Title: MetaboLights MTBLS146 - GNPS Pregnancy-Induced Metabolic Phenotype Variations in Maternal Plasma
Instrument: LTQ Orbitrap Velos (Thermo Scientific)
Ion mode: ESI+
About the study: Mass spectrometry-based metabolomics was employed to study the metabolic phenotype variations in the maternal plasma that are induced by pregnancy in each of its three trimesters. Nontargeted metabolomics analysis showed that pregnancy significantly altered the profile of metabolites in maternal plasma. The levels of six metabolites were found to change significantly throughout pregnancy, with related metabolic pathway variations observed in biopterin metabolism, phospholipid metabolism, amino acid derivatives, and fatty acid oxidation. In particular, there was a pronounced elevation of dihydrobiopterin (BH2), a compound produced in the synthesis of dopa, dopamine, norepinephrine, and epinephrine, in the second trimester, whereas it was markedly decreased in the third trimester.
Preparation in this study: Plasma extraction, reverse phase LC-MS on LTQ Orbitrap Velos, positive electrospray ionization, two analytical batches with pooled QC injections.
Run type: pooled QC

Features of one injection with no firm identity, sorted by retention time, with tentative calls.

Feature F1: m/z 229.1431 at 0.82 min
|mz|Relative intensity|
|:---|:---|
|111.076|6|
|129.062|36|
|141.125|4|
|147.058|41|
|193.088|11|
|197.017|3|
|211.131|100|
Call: Ion formula probably C12H21O4+. A better scan would help confirm this.
Annotated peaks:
- 211.131 = C12H19O3+ (H2O lost)

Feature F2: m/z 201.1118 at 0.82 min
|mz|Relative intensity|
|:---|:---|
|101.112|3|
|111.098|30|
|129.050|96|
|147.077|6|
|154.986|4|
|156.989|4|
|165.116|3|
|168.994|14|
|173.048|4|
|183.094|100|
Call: Ion formula probably C10H17O4+. A better scan would help confirm this. Some main peaks are unassigned, so the spectrum may be mixed.

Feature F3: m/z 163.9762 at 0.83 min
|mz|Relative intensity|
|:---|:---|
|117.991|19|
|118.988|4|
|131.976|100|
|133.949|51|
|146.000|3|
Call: Likely inorganic or metal-containing ion. A better scan would help confirm this.

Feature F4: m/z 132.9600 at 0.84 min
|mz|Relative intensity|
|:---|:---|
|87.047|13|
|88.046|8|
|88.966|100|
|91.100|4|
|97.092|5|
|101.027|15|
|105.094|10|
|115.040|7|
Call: Likely inorganic or metal-containing ion. A better scan would help confirm this.

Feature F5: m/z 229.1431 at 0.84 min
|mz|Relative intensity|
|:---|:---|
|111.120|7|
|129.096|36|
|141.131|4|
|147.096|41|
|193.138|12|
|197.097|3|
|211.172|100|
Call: Ion formula probably C12H21O4+. A better scan would help confirm this. Some main peaks are unassigned, so the spectrum may be mixed.

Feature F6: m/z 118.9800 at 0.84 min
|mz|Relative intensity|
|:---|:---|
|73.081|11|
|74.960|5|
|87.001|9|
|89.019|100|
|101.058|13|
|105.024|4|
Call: Likely inorganic or metal-containing ion. A better scan would help confirm this.

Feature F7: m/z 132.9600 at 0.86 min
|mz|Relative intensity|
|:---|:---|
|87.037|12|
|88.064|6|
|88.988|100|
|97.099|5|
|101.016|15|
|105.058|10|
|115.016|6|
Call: Likely inorganic or metal-containing ion. A better scan would help confirm this.

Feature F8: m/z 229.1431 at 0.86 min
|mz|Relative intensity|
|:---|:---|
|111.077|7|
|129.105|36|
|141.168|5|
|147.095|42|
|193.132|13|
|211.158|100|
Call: Ion formula probably C12H21O4+. A better scan would help confirm this. Some main peaks are unassigned, so the spectrum may be mixed.

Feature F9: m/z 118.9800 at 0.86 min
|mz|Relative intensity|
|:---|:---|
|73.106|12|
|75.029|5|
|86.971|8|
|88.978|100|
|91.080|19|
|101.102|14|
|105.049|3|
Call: Likely inorganic or metal-containing ion. A better scan would help confirm this.

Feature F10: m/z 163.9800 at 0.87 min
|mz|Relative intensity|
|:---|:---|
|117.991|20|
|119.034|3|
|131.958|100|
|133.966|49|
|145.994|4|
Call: Likely inorganic or metal-containing ion. A better scan would help confirm this.

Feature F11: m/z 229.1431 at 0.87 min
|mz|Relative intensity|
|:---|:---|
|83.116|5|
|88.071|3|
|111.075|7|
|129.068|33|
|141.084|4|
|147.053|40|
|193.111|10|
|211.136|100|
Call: The ion is C12H21O4+. A better scan would help confirm this.

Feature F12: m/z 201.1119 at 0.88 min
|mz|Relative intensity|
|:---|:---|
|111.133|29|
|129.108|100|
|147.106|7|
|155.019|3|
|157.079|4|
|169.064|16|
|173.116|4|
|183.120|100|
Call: Ion formula probably C10H17O4+. A better scan would help confirm this. Some main peaks are unassigned, so the spectrum may be mixed.

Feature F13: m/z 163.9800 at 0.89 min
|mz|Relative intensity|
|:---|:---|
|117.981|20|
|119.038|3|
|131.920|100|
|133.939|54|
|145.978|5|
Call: Likely inorganic or metal-containing ion. A better scan would help confirm this.

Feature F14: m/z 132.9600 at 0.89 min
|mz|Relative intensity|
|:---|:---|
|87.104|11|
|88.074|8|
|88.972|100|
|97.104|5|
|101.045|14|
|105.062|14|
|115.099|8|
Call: Likely inorganic or metal-containing ion. A better scan would help confirm this.

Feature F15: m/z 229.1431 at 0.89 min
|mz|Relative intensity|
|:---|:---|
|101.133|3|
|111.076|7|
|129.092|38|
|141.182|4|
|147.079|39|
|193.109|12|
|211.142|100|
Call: Ion formula probably C12H21O4+. Some main peaks are unassigned, so the spectrum may be mixed.

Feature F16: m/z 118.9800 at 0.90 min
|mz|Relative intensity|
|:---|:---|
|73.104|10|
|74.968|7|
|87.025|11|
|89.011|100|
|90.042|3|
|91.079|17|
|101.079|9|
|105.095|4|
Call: Likely inorganic or metal-containing ion. A better scan would help confirm this.

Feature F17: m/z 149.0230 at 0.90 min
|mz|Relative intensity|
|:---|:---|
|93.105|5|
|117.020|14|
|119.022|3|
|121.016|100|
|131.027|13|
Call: Ion formula probably C8H5O3+. A better scan would help confirm this. Some main peaks are unassigned, so the spectrum may be mixed.

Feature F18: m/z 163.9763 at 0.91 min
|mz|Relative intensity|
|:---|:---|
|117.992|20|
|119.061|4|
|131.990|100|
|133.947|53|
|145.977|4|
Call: Likely inorganic or metal-containing ion. A better scan would help confirm this.

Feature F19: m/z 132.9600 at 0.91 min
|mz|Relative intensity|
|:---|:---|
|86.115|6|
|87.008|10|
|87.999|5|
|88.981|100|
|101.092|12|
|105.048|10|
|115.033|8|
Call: Likely inorganic or metal-containing ion. A better scan would help confirm this.

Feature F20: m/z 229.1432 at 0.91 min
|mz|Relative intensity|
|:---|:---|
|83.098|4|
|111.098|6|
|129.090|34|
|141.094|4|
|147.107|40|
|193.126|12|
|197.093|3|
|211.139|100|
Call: Ion formula probably C12H21O4+. A better scan would help confirm this. Some main peaks are unassigned, so the spectrum may be mixed.

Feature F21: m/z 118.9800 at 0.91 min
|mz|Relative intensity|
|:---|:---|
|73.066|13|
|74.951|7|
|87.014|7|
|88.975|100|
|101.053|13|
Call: Likely inorganic or metal-containing ion.

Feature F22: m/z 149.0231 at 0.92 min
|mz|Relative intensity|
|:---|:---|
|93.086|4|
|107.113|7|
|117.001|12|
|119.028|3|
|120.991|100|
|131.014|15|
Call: Ion formula probably C8H5O3+. A better scan would help confirm this.

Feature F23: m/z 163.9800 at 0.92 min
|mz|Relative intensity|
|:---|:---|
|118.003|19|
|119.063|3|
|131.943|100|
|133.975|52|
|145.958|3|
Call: Likely inorganic or metal-containing ion. A better scan would help confirm this.

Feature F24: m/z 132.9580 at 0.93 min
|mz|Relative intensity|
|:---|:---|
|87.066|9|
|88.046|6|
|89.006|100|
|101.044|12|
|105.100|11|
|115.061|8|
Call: Likely inorganic or metal-containing ion. A better scan would help confirm this.

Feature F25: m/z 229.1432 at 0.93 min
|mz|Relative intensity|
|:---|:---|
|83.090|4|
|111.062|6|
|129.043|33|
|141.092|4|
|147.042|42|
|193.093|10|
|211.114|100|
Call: Ion formula probably C12H21O4+. A better scan would help confirm this. Some main peaks are unassigned, so the spectrum may be mixed.

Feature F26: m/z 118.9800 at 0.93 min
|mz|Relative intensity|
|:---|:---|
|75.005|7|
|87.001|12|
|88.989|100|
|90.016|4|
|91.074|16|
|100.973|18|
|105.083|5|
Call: Likely inorganic or metal-containing ion.

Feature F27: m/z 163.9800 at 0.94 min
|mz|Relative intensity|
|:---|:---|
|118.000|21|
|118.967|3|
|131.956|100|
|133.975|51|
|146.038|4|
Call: Likely inorganic or metal-containing ion. A better scan would help confirm this.

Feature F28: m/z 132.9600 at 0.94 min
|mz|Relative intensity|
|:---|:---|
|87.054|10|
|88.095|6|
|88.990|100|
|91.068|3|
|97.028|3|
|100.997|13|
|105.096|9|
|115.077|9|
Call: Likely inorganic or metal-containing ion. A better scan would help confirm this.

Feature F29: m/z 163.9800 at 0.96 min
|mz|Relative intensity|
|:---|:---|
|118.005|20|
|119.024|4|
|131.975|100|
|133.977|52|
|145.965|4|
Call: Likely inorganic or metal-containing ion. A better scan would help confirm this.

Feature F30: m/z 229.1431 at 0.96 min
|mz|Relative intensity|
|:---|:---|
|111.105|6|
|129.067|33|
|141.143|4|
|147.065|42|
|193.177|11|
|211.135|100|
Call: Ion formula probably C12H21O4+. A better scan would help confirm this.
Annotated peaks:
- 147.065 = C6H11O4+ (C6H10 lost)
- 211.135 = C12H19O3+ (H2O lost)

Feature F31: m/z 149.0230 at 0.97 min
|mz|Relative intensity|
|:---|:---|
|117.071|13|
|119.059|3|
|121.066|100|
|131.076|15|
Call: Ion formula probably C8H5O3+. A better scan would help confirm this. Some main peaks are unassigned, so the spectrum may be mixed.

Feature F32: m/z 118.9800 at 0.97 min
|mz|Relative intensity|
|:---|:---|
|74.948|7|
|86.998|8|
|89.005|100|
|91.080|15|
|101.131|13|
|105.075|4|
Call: Likely inorganic or metal-containing ion. A better scan would help confirm this.

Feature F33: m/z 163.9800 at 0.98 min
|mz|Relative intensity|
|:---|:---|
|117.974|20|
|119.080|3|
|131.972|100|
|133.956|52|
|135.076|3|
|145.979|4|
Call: Likely inorganic or metal-containing ion. A better scan would help confirm this.

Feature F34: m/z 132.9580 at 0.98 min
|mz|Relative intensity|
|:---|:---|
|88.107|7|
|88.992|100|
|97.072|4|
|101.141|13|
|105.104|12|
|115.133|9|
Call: Likely inorganic or metal-containing ion. A better scan would help confirm this.
